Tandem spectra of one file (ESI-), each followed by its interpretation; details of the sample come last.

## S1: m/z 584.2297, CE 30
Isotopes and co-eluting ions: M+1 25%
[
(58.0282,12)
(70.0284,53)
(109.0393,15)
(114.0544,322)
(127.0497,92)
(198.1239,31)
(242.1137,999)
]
By mass alone: 127.0497 C5H7N2O2-, 70.0284 C3H4NO-. Candidate ion formulas, none certain: C22H38N3O15- 0.09. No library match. Eluted at 522 s.

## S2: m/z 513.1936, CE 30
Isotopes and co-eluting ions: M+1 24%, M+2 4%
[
(127.0495,97) = C5H7N2O2-
(194.0920,131) = C9H12N3O2-
(199.1315,54) = C11H19O3-
(212.1028,91) = C9H14N3O3-
(238.0823,272)
(256.0928,999)
(304.1964,26)
(367.9103,24)
(380.7399,23)
]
Best ion formula, uncertain: C20H29N6O10-. Eluted at 488 s.

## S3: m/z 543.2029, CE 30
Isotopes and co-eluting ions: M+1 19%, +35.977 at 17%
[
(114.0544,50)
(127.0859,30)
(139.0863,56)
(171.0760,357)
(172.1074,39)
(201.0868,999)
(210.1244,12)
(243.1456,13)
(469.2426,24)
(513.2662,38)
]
Candidate ion formulas, none certain: C20H35N2O15- 0.16. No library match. Eluted at 524 s.

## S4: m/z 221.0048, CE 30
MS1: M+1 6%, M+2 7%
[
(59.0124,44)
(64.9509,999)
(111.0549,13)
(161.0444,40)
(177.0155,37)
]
Reads as inorganic or metal-containing ion. Eluted at 497 s.

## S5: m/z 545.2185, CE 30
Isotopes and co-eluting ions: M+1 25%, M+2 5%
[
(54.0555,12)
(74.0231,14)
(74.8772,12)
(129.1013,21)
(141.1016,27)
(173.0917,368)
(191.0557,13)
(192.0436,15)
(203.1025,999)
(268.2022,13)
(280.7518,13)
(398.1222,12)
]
Candidate ion formulas, none certain: C20H37N2O15- 0.15. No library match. Eluted at 510 s.

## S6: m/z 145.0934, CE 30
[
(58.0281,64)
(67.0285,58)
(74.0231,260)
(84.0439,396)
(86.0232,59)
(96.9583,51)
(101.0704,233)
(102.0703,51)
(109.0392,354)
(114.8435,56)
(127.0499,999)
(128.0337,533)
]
By mass alone: 101.0704 C4H9N2O-. No formula scored well. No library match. The spectrum may be mixed. Eluted at 524 s.

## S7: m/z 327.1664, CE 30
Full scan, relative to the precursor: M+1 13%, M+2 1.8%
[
(51.0199,18)
(114.0545,999) = C5H8NO2-
(126.0543,97) = C6H8NO2-
(148.1391,22)
(153.0656,42) = C7H9N2O2-
(168.1130,27)
(212.1031,169)
(213.1231,90) = C10H17N2O3-
(244.1317,22)
(283.1761,32)
(327.1664,450) = C14H23N4O5- (precursor)
]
Best ion formula, uncertain: C14H23N4O5-. Eluted at 486 s.
Candidates for C14H24N4O5 [M-H]-, with the chance of each: 0.22 CC(N)C(=O)NC(C)C(=O)NC(C)C(=O)N1CCCC1C(=O)O; 0.05 Asn-Val-Pro, CC(C)C(NC(=O)C(N)CC(N)=O)C(=O)N1CCCC1C(=O)O; 0.03 Val-Asn-Pro, CC(C)C(N)C(=O)NC(CC(N)=O)C(=O)N1CCCC1C(=O)O; 0.70 other

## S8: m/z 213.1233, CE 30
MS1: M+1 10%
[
(62.4651,36)
(69.4663,38)
(114.0545,403) = C5H8NO2- (C5H9NO lost)
(213.1233,999) = C10H17N2O3- (precursor)
]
Composition C10H17N2O3-; not identified further. This ion alone may not settle the call. Eluted at 462 s.

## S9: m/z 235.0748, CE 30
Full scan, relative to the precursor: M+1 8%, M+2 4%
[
(59.0123,17)
(113.0704,95) = C5H9N2O-
(143.0811,19)
(148.0421,343) = C5H10NO2S- (C3H5NO2 lost)
(157.0603,490) = C6H9N2O3- (C2H6OS lost)
(161.0740,145) = C6H13N2OS- (C2H2O3 lost)
(187.0712,84) = C7H11N2O4- (CH4S lost)
(205.0640,999) = C7H13N2O3S- (CH2O lost)
(205.0860,31)
(217.0642,31)
(235.0746,735) = C8H15N2O4S- (precursor)
]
[M-H]- of C8H16N2O4S; a weak lead is Serylmethionine, CSCCC(NC(=O)C(N)CO)C(=O)O or something close to it. Class: Carboxylic acids and derivatives. Eluted at 492 s.
Candidates for C8H16N2O4S [M-H]-, with the chance of each: 0.70 Serylmethionine, CSCCC(NC(=O)C(N)CO)C(=O)O; 0.30 other

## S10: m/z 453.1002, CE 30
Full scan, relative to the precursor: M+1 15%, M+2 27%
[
(59.0123,45) = C2H3O2-
(71.0124,16)
(78.9575,467) = O3P-
(89.0228,54) = C3H5O3-
(101.0229,40) = C4H5O3-
(110.9836,999) = CH4O4P-
(179.0551,95) = C6H11O6-
(201.0612,16)
(221.0658,21)
(343.3103,10)
]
Best ion formula, uncertain: C13H26O15P-. Eluted at 512 s.

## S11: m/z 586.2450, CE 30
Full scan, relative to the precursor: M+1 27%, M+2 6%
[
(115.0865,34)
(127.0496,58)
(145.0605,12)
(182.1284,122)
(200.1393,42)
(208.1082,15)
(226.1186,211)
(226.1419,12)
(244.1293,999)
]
By mass alone: 127.0496 C5H7N2O2-. Candidate ion formulas, none certain: C22H40N3O15- 0.20. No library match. Eluted at 513 s.

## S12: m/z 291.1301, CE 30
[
(62.4532,158)
(68.1593,129)
(100.3376,142)
(130.7802,148)
(145.0603,999) = C5H9N2O3-
(145.4251,149)
(167.0794,155)
(223.9285,133)
(246.4973,153)
]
Best ion formula, uncertain: C10H19N4O6-. This ion alone may not settle the call. Eluted at 524 s.

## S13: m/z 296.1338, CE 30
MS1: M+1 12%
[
(59.0124,163) = C2H3O2-
(71.0123,131) = C3H3O2-
(89.0229,205) = C3H5O3-
(101.0231,90) = C4H5O3-
(113.0232,138) = C5H5O3-
(116.0700,999) = C5H10NO2-
(119.0328,79) = C4H7O4-
(199.8782,97)
(215.9672,84)
]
Best ion formula, uncertain: C11H22NO8-. Eluted at 477 s.

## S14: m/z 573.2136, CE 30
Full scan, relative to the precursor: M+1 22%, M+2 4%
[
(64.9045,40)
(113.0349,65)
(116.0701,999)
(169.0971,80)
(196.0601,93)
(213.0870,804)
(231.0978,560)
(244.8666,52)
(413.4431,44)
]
By mass alone: 116.0701 C5H10NO2-. Candidate ion formulas, none certain: C21H37N2O16- 0.34. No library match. Eluted at 514 s.

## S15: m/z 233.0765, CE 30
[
(59.0123,717) = C2H3O2-
(74.0231,258) = C2H4NO2-
(87.0072,177) = C3H3O3-
(87.0549,230) = C3H7N2O-
(93.0330,596) = C6H5O-
(99.0549,239) = C4H7N2O-
(104.0338,216) = C3H6NO3-
(111.0438,150) = C6H7O2-
(141.0656,323) = C6H9N2O2- (C2H4O4 lost)
(146.0443,192) = C5H8NO4- (C3H5NO2 lost)
(173.0425,999) = C7H9O5- (CH4N2O lost)
(173.0548,727) = C6H9N2O4- (C2H4O2 lost)
(191.0546,147) = C7H11O6- (CH2N2 lost)
(203.0660,575) = C7H11N2O5- (CH2O lost)
]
Best ion formula, uncertain: C8H13N2O6-. This ion alone may not settle the call. The spectrum may be mixed. Eluted at 481 s.

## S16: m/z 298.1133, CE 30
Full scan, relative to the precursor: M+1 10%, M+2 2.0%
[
(72.0074,78) = C2H2NO2-
(74.0232,121) = C2H4NO2-
(118.0494,999) = C4H8NO3-
(128.0332,21)
(165.0403,70)
(240.2832,17)
]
C10H20NO9-; most likely C9H19NO7 as [M+HCOO]-. No structure assigned. Eluted at 504 s.
Candidates for C9H19NO7 [M+HCOO]-, with the chance of each: 0.16 CC(O)C(N)C(=O)OCC(O)C(O)C(O)CO (in silico); 0.84 other

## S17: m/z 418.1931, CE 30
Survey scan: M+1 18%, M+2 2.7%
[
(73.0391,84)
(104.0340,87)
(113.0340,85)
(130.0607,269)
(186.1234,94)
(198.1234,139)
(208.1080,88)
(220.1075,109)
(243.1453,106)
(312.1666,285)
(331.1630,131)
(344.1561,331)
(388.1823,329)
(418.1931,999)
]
Neutral losses: CH2O to 388.1823. By mass alone: 113.0340 C4H5N2O2-, 104.0340 C3H6NO3-, 73.0391 C2H5N2O-. Candidate ion formulas, none certain: C16H28N5O8- 0.19. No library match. Eluted at 527 s.

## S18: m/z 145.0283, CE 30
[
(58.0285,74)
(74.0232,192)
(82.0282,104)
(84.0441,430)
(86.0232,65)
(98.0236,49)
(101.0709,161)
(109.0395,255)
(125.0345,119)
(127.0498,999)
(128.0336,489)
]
No formula scored well. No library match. The spectrum may be mixed. Eluted at 523 s.

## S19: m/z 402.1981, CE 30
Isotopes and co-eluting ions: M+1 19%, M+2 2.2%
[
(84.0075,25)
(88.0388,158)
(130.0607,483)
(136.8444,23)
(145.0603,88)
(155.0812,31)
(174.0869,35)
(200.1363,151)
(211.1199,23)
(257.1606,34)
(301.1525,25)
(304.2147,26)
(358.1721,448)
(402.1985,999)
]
By mass alone: 88.0388 C3H6NO2-, 84.0075 C3H2NO2-. No formula scored well. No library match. Eluted at 499 s.

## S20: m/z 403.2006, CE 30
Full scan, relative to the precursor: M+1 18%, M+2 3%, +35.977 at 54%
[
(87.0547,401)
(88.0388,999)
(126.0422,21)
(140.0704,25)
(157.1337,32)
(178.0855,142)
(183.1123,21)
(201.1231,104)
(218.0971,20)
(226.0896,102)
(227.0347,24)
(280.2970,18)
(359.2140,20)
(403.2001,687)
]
Candidate ion formulas, none certain: C25H27N2O3- 0.60; C17H31N4O5S- 0.23. Top candidate: [M-H]- of C25H28N2O3. Assuming C25H27N2O3-: peaks explained: 201.1231 C9H17N2O3-, 178.0855 C10H12NO2-, 88.0388 C3H6NO2-, 87.0547 C3H7N2O-. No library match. Eluted at 432 s.

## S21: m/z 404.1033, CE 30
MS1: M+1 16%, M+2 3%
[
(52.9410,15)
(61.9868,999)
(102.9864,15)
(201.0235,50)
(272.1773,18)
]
Candidate ion formulas, none certain: C12H22NO14- 0.19; C16H24NO7P2- 0.13. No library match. Eluted at 514 s.

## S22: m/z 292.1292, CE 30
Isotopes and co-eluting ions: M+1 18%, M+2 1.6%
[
(91.0539,52) = C7H7-
(101.0230,66) = C4H5O3-
(127.0498,550) = C5H7N2O2-
(128.0335,46) = C5H6NO3-
(130.0857,835) = C6H12NO2-
(138.0656,173) = C6H8N3O-
(145.0606,255) = C5H9N2O3-
(156.0762,345) = C6H10N3O2-
(213.1021,186) = C13H13N2O- (CH5NO3 lost)
(230.1281,46) = C13H16N3O- (CH2O3 lost)
(231.1150,96)
(248.1390,62) = C13H18N3O2- (CO2 lost)
(274.1186,595) = C14H16N3O3- (H2O lost)
(292.1295,999) = C14H18N3O4- (precursor)
]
Likely Phe-Gln, NC(=O)CCC(NC(=O)C(N)Cc1ccccc1)C(=O)O or a close isomer (C14H19N3O4, [M-H]-). Class: Carboxylic acids and derivatives. Eluted at 483 s.
Candidates for C14H19N3O4 [M-H]-, with the chance of each: 0.86 Phe-Gln, NC(=O)CCC(NC(=O)C(N)Cc1ccccc1)C(=O)O; 0.14 other

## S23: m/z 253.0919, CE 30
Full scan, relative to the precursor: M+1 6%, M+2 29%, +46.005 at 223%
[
(59.0123,999) = C2H3O2-
(71.0122,638) = C3H3O2-
(85.0280,64) = C4H5O2-
(89.0228,738) = C3H5O3-
(95.9623,38)
(101.0225,587) = C4H5O3-
(113.0226,352) = C5H5O3-
(119.0337,109) = C4H7O4-
(143.0329,92) = C6H7O4-
(161.0442,320) = C6H9O5- (C3H8O3 lost)
(179.0544,66) = C6H11O6- (C3H6O2 lost)
(253.0915,856) = C9H17O8- (precursor)
]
[M-H]- of C9H18O8; a weak lead is OCC(O)COC1OC(CO)C(O)C(O)C1O or something close to it. Class: Glycerolipids. Eluted at 475 s.
Candidates for C9H18O8 [M-H]-, with the chance of each: 0.60 OCC(O)COC1OC(CO)C(O)C(O)C1O; 0.14 2-(alpha-galactosyl)glycerol, OCC(CO)OC1OC(CO)C(O)C(O)C1O; 0.03 OCC(CO)OC1(O)COC(CO)C(O)C1O; 0.23 other

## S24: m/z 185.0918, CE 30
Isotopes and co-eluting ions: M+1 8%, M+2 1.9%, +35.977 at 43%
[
(63.4290,56)
(67.5536,49)
(96.0436,235) = C5H6NO- (C3H7NO2 lost)
(101.8058,54)
(114.0545,511) = C5H8NO2- (C3H5NO lost)
(141.2448,51)
(185.0919,999) = C8H13N2O3- (precursor)
]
Composition C8H13N2O3-; not identified further. Class: Carboxylic acids and derivatives. Eluted at 498 s.

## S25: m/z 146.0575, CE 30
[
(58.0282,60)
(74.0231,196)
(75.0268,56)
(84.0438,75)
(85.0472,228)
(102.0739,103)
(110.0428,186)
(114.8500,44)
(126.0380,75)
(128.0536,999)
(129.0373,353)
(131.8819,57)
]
By mass alone: 58.0282 C2H4NO-. No formula scored well. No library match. The spectrum may be mixed. Eluted at 523 s.

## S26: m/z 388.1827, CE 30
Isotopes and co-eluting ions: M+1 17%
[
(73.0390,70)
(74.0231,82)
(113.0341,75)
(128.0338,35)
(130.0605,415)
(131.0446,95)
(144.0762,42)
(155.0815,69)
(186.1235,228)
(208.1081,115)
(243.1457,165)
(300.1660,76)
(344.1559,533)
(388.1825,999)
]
By mass alone: 128.0338 C5H6NO3-, 113.0341 C4H5N2O2-, 74.0231 C2H4NO2-, 73.0390 C2H5N2O-. Possible markers: 74.0231 (glycinate). Candidate ion formulas, none certain: C15H26N5O7- 0.38. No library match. Eluted at 506 s.

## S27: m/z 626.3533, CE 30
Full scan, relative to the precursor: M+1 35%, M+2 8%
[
(59.0120,21) = C2H3O2-
(74.0231,262) = C2H4NO2-
(366.0363,23)
(626.3524,999) = C32H52NO11- (precursor)
]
Best ion formula, uncertain: C32H52NO11-. Eluted at 451 s.

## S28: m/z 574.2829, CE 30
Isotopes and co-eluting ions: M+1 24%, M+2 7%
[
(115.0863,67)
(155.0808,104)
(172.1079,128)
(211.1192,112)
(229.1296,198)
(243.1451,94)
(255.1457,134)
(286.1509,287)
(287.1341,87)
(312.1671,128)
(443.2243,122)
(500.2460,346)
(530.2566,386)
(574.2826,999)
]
By mass alone: 115.0863 C5H11N2O-. No formula scored well. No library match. Eluted at 506 s.

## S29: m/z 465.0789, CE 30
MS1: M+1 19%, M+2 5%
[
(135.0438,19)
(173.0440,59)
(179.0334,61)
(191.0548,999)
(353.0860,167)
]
Candidate ion formulas, none certain: C17H22O13P- 0.76. Top candidate: [M-H]- of C17H23O13P. Assuming C17H22O13P-: assigned ions: 353.0860 C16H17O9-, 191.0548 C7H11O6-, 179.0334 C9H7O4-, 173.0440 C7H9O5-. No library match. Eluted at 502 s.

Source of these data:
Organism or sample type: Homo sapiens
Mass spectrometer: Thermo Q Exactive Plus Orbitrap
Material: jejunum lumen supernatant
Time: time point 11
Method: HILIC, negative mode
This injection: factor: Time point 11
Study: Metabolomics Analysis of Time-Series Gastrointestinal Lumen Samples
